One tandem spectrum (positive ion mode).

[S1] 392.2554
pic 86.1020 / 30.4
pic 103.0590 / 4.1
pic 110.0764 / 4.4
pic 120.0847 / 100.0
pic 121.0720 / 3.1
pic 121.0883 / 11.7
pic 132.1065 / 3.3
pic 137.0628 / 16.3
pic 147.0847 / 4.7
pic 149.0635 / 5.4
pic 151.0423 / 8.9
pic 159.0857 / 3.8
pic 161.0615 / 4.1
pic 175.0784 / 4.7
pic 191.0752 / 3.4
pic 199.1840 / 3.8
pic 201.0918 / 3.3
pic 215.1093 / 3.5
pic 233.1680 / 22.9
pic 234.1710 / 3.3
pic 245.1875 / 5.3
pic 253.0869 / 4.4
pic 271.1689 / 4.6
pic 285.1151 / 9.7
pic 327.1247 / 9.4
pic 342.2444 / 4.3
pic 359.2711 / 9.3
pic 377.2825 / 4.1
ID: Composition C21H34N3O4+; not identified further. Much of the strong signal is not assigned to this ion. tR 4.1 min.

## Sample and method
Sample origin: Mus musculus
Instrument: impact
Method: LC-MS C18 positive ESI, maXis Impact
Latitude and longitude as deposited: 32.84 N, 117.26 W
Extract: 50% methanol
Infection phase: post
Treatment: uninfected control
Time: day 28 post-infection
Material: feces
Health: healthy
